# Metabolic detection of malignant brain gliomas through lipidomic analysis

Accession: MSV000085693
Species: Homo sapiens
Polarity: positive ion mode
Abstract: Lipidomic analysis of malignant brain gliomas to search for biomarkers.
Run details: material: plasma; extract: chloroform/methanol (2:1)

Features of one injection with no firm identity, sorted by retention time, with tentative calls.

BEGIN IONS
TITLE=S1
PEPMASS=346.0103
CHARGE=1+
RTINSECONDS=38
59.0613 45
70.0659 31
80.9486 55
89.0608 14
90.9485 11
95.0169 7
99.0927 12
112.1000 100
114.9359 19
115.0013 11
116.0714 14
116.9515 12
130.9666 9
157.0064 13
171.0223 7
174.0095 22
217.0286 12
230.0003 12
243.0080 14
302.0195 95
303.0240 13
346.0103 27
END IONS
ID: Reads as iron adduct ion (FeC10H14N2O8+).

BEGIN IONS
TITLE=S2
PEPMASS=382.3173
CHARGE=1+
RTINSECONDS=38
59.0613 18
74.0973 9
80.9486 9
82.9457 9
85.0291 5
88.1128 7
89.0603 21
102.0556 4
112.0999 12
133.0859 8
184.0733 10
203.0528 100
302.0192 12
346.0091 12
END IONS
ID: Small ions: 89.0603 C4H9O2+, 88.1128 C5H14N+, 74.0973 C4H12N+, 59.0613 C2H7N2+. Often a marker: 89.0603 (polyethylene glycol unit); isomers are possible. No confident formula. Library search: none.

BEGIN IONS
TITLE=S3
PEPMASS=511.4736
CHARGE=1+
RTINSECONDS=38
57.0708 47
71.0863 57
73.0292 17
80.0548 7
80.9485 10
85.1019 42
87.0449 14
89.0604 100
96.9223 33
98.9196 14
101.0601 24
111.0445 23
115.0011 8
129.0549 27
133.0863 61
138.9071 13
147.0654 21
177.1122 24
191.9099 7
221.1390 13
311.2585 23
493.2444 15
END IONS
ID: Best ion formula, uncertain: C32H63O4+. Likely class: Fatty Acyls. A better scan would help confirm this.
Peaks: 311.2585 C19H35O3+ | 147.0654 C6H11O4+ | 129.0549 C6H9O3+ | 111.0445 C6H7O2+ | 101.0601 C5H9O2+ | 87.0449 C4H7O2+ | 85.1019 C6H13+ | 73.0292 C3H5O2+ | 71.0863 C5H11+ | 57.0708 C4H9+
